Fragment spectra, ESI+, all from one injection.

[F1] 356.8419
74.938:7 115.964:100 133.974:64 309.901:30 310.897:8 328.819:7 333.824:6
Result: Reads as inorganic or metal-containing ion. Eluted at 8.0 min.

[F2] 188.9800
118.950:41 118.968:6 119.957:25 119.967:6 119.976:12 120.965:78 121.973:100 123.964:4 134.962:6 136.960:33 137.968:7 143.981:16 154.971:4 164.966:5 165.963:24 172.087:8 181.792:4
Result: Reads as inorganic or metal-containing ion. Eluted at 8.0 min.

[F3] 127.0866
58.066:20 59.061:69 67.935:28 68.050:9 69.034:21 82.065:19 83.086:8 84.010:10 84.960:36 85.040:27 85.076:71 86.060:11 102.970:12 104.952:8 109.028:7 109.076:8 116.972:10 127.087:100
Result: Losses from the precursor: H2O to 109.076, C2H2O to 85.076, C3H6 to 85.040, CH3NO to 82.065. Tentatively 2,4-dimethyl-4,5-dihydro-1H-pyrimidin-6-one, CC1=NC(C)CC(=O)N1 (C6H10N2O, [M+H]+). Eluted at 8.1 min.
Structure candidates for C6H10N2O [M+H]+, most likely first: 2,4-dimethyl-4,5-dihydro-1H-pyrimidin-6-one, CC1=NC(C)CC(=O)N1 (0.61); 2-methyl-1,4,5,6-tetrahydro-1,3-diazepin-7-one, CC1=NCCCC(=O)N1 (0.04); not listed (0.35)

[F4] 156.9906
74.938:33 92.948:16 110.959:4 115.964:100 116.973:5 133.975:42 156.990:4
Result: Reads as inorganic or metal-containing ion. Eluted at 8.1 min.

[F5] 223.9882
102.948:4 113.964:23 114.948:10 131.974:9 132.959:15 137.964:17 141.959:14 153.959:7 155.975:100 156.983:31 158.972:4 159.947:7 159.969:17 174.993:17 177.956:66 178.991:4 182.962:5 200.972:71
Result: Reads as inorganic or metal-containing ion. Eluted at 8.1 min.

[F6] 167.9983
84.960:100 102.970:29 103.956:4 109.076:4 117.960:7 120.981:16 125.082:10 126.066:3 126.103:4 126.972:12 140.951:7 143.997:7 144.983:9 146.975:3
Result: Reads as inorganic or metal-containing ion. Eluted at 8.1 min.

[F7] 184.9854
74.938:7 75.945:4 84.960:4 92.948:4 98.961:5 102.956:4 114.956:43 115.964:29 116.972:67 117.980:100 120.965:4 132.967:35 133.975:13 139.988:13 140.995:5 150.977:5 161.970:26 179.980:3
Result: Reads as inorganic or metal-containing ion. Eluted at 8.1 min.

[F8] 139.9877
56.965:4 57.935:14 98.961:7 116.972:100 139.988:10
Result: Reads as inorganic or metal-containing ion. Eluted at 8.1 min.

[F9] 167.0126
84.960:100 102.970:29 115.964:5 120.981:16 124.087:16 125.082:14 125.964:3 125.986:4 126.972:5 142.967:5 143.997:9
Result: Reads as inorganic or metal-containing ion. Eluted at 8.1 min.

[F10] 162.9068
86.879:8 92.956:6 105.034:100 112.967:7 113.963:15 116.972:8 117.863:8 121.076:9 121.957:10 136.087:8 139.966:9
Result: Unassigned. Eluted at 8.1 min.

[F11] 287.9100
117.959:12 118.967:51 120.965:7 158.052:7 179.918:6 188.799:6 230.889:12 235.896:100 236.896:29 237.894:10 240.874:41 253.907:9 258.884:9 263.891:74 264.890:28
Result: Reads as inorganic or metal-containing ion. Eluted at 8.1 min.

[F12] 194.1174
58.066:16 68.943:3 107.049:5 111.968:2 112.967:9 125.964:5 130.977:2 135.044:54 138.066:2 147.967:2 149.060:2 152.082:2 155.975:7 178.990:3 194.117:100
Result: Losses from the precursor: C3H9N to 135.044. Composition C11H16NO2+; not identified further. A better scan would help confirm this. Eluted at 8.1 min.

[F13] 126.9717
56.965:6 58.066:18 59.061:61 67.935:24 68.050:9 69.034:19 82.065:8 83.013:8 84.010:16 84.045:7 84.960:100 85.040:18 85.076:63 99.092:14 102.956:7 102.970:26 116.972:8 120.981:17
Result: Unassigned. Eluted at 8.1 min.

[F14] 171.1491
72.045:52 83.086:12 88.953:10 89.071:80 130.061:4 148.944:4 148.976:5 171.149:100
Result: Likely formula C9H18N2O ([M+H]+, ion C9H19N2O+). Eluted at 8.2 min.
Structure candidates for C9H18N2O [M+H]+, most likely first: 3-Cyclohexyl-1,1-dimethylurea, CN(C)C(=O)NC1CCCCC1 (0.22); not listed (0.78)

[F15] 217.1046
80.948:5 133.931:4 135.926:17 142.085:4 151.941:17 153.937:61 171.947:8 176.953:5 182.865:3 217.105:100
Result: Reads as inorganic or metal-containing ion. Eluted at 8.2 min.

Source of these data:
Sample origin: Homo sapiens
MS platform: Q Exactive
This injection: extract: 80% methanol; time: 12:00 h; material: saliva
Data set: SEED - Saliva Dataset
Repository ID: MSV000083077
